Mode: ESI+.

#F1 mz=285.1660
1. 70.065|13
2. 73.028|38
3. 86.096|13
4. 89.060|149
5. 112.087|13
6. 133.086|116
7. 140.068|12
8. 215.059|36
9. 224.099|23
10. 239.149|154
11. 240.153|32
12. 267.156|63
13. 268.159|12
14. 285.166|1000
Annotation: Mass differences fit H2O to 267.156. Tentative formulas, best first: C10H25N2O7+ (score 0.82, explains 70%). Top candidate: [M+H]+ of C10H24N2O7. Assuming C10H25N2O7+: fragment formulas: 267.156 C10H23N2O6+, 133.086 C6H13O3+, 89.060 C4H9O2+, 86.096 C5H12N+, 73.028 C3H5O2+, 70.065 C4H8N+. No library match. Observed at 1.3 min.

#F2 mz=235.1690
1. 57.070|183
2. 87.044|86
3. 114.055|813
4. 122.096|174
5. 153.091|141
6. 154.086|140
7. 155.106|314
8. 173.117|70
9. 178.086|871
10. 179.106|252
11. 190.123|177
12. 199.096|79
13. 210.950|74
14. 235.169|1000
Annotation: Ion formula C15H23O2+; adduct and structure open. This scan alone may not settle the call. Much of the strong signal is not assigned to this ion. Observed at 1.2 min.

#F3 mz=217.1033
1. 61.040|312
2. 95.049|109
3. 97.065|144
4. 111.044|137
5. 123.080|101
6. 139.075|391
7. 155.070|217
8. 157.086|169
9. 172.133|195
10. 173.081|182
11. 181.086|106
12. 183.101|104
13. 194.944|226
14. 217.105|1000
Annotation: No confident formula. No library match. Observed at 1.3 min.

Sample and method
Sample origin: Homo sapiens
Acquired on: Q Exactive
Method: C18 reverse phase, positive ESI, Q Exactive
Material: oral cavity swab
Extract: ethanol-water (9:1)
Time: day 14
